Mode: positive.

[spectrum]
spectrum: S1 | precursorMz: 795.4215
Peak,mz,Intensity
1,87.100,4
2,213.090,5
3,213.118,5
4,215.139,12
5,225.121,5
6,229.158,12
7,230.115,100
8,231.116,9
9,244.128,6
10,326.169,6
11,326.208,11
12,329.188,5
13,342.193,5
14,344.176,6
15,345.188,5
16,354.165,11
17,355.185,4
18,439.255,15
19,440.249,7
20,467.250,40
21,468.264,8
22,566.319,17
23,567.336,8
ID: Likely formula C36H58N8O12 ([M+H]+, ion C36H59N8O12+). This scan alone may not settle the call. Confidence 0.73. Eluted at 222 s.

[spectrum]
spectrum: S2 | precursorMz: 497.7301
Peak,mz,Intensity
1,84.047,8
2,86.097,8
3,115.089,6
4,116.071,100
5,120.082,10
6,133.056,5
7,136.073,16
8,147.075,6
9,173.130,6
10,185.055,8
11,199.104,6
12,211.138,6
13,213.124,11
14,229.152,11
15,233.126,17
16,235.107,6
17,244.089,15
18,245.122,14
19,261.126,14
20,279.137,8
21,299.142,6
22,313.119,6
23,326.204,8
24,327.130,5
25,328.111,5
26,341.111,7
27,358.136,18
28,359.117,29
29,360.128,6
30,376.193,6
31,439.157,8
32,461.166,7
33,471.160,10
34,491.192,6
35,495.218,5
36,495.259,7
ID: Fragments with one fitting formula: 116.071 C5H10NO2+, 86.097 C5H12N+. Formula: undetermined. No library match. Eluted at 227 s.

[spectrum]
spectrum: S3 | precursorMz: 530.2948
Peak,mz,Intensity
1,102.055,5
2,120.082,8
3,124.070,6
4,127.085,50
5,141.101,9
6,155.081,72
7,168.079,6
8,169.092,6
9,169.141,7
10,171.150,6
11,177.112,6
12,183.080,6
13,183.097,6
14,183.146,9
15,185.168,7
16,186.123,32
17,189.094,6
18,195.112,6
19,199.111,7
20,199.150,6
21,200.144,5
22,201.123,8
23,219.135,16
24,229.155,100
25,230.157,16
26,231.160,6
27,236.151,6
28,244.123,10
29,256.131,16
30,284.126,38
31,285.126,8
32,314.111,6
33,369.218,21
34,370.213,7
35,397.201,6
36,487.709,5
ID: Fragment formulas: 229.155 C11H21N2O3+, 186.123 C8H16N3O2+, 155.081 C7H11N2O2+, 127.085 C6H11N2O+. [M+H]+ of C27H39N5O6; a weak lead is CCC(C)C(NC(=O)C1CCCN1C(=O)C(Cc1ccccc1)NC(=O)C1CCCN1C(=O)CN)C(=O)O or something close to it. Confidence 0.51. Eluted at 227 s.
Candidates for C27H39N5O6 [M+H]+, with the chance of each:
  29% CCC(C)C(NC(=O)C1CCCN1C(=O)C(Cc1ccccc1)NC(=O)C1CCCN1C(=O)CN)C(=O)O
  17% CC(C)CC(NC(=O)C1CCCN1C(=O)C(Cc1ccccc1)NC(=O)C1CCCN1C(=O)CN)C(=O)O
  54% something else

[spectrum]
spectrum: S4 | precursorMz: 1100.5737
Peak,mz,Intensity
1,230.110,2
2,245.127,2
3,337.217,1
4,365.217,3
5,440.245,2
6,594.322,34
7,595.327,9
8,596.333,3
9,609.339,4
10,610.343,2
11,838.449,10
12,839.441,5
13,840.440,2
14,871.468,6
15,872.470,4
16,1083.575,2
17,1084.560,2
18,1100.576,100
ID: Ion formula C55H78N11O13+; adduct and structure open. Eluted at 228 s.

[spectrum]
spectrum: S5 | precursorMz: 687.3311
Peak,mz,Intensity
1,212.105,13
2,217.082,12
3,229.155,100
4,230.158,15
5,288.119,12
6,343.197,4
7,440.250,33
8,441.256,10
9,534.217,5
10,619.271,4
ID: Formula: undetermined. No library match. Eluted at 231 s.

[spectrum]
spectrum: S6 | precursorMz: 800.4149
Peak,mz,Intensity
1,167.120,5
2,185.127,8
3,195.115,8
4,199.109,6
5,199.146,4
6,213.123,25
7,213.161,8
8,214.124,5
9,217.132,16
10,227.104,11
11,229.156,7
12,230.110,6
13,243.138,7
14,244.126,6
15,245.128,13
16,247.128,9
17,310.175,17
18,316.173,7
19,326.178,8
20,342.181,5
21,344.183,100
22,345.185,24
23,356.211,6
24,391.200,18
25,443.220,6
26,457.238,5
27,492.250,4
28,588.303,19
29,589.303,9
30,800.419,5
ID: Likely formula C39H57N7O11 ([M+H]+, ion C39H58N7O11+). Class: Carboxylic acids and derivatives. This scan alone may not settle the call. Confidence 0.84. Eluted at 231 s.

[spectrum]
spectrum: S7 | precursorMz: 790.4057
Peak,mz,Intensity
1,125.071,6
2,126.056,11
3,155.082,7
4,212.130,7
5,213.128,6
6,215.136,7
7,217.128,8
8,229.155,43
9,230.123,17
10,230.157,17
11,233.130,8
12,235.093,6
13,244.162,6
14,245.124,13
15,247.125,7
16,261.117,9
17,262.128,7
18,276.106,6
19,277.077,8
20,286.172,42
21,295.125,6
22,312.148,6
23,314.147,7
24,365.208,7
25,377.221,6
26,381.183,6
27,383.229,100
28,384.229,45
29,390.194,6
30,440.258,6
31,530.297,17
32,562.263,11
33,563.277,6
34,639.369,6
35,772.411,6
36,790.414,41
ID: Peaks explained: 286.172 C8H24N5O6+, 245.124 C9H17N4O4+, 229.155 C11H21N2O3+. [M+H]+ of C41H55N7O9; a weak lead is CCC(C)C(NC(=O)C1CCCN1C(=O)CNC(=O)C1CCCN1C(=O)C(Cc1ccccc1)NC(=O)C1CCCN1C(=O)C(N)Cc1ccc(O)cc1)C(=O)O or something close to it. Confidence 0.62. Eluted at 233 s.
Candidates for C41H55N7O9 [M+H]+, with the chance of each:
  62% CCC(C)C(NC(=O)C1CCCN1C(=O)CNC(=O)C1CCCN1C(=O)C(Cc1ccccc1)NC(=O)C1CCCN1C(=O)C(N)Cc1ccc(O)cc1)C(=O)O
  3% CC(C)CC(NC(=O)C1CCCN1C(=O)CNC(=O)C1CCCN1C(=O)C(Cc1ccccc1)NC(=O)C1CCCN1C(=O)C(N)Cc1ccc(O)cc1)C(=O)O (in silico)
  35% something else

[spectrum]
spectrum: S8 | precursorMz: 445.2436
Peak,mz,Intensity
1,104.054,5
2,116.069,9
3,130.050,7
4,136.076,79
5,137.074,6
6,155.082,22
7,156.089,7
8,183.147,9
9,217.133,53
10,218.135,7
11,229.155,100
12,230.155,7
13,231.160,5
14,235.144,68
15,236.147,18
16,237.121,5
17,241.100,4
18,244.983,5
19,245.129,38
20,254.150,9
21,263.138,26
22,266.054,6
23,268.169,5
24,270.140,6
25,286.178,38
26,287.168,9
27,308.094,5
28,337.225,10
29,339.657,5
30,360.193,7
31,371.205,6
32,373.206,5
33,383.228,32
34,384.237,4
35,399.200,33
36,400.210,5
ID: Precursor loses C2H6O to 399.200. Fragments with one fitting formula: 116.069 C5H10NO2+. Candidate ion formulas, none certain: C23H33N4O5+ 0.09. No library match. Eluted at 239 s.

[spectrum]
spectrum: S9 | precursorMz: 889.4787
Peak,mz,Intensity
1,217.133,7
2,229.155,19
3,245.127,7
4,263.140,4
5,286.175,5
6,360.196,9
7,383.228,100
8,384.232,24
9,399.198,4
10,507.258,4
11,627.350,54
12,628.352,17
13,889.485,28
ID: Main product ions: 229.155 C11H21N2O3+, 217.133 C13H17N2O+. [M+H]+ of C46H64N8O10; a weak lead is CCC(C)C(NC(=O)C1CCCN1C(=O)CNC(=O)C1CCCN1C(=O)C(Cc1ccccc1)NC(=O)C1CCCN1C(=O)C(Cc1ccc(O)cc1)NC(=O)C(N)C(C)C)C(=O)O or something close to it. Class: Carboxylic acids and derivatives. Confidence 0.51. Eluted at 241 s.
Candidates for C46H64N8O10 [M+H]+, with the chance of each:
  38% CCC(C)C(NC(=O)C1CCCN1C(=O)CNC(=O)C1CCCN1C(=O)C(Cc1ccccc1)NC(=O)C1CCCN1C(=O)C(Cc1ccc(O)cc1)NC(=O)C(N)C(C)C)C(=O)O
  62% something else

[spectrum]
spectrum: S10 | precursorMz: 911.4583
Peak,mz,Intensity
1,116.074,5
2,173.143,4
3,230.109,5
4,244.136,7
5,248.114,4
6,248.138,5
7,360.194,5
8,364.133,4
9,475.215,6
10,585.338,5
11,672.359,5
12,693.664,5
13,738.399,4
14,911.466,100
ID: [M+Na]+ of C46H64N8O10; a weak lead is CCC(C)C(NC(=O)C1CCCN1C(=O)CNC(=O)C1CCCN1C(=O)C(Cc1ccccc1)NC(=O)C1CCCN1C(=O)C(Cc1ccc(O)cc1)NC(=O)C(N)C(C)C)C(=O)O or something close to it. Class: Carboxylic acids and derivatives. This ion alone may not settle the call. Confidence 0.50. Eluted at 242 s.

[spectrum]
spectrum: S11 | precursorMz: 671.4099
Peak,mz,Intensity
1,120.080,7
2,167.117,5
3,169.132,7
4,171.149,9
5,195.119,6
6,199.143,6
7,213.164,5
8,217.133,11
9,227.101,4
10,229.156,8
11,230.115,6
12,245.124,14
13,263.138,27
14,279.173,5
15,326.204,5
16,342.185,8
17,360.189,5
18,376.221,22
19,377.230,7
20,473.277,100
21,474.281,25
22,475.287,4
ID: Main product ions: 245.124 C9H17N4O4+, 217.133 C13H17N2O+. [M+H]+ of C35H54N6O7; a weak lead is CC(C)CC(NC(=O)C(Cc1ccccc1)NC(=O)C1CCCN1C(=O)C1CCCN1C(=O)C(NC(=O)C(N)C(C)C)C(C)C)C(=O)O or something close to it. Class: Polypeptides. Confidence 0.56. Eluted at 242 s.
Candidates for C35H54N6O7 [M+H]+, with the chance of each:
  56% CC(C)CC(NC(=O)C(Cc1ccccc1)NC(=O)C1CCCN1C(=O)C1CCCN1C(=O)C(NC(=O)C(N)C(C)C)C(C)C)C(=O)O
  5% CCC(C)C(NC(=O)C(Cc1ccccc1)NC(=O)C1CCCN1C(=O)C1CCCN1C(=O)C(NC(=O)C(N)C(C)C)C(C)C)C(=O)O (in silico)
  39% something else

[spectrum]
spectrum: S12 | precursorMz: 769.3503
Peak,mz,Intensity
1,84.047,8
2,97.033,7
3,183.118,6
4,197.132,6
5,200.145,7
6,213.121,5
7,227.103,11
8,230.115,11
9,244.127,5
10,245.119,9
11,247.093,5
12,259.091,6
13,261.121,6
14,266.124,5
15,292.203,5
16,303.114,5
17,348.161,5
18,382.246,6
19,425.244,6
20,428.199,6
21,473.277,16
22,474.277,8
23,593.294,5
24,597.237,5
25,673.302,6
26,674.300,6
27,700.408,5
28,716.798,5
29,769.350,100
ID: Likely formula C39H50N6O9 ([M+Na]+, ion C39H50N6NaO9+). Class: Polypeptides. This ion alone may not settle the call. Confidence 0.88. Eluted at 254 s.

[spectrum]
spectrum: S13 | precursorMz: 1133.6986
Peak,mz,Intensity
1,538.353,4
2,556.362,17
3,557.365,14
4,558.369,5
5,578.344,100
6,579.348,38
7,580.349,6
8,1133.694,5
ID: Ion formula C66H98N2NaO12+; adduct and structure open. Much of the strong signal is not assigned to this ion. Eluted at 334 s.

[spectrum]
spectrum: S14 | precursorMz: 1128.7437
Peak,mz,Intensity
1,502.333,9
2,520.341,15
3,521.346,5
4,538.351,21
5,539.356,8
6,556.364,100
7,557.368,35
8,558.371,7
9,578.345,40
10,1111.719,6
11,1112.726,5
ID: Tentative composition C66H102N3O12+. This ion alone may not settle the call. Much of the strong signal is not assigned to this ion. Eluted at 334 s.

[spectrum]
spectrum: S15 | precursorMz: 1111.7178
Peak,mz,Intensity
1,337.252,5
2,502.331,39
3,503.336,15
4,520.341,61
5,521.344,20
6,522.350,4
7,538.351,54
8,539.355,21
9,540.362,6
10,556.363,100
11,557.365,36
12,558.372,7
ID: Ion formula C66H99N2O12+; adduct and structure open. Much of the strong signal is not assigned to this ion. Eluted at 335 s.

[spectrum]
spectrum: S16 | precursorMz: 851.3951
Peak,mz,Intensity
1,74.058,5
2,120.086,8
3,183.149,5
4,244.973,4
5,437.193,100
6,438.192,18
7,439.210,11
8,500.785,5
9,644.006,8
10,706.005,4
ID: Tentative composition C48H60NaO12+. Confidence 0.62. Eluted at 355 s.

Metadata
Mass spectrometer: maXis
Treatment: Phenalanocholic acid
Setting: bioreactor
Time: 1 h
Data set: Bile Acid Bioreactor Samples
Keywords: Bile Acids
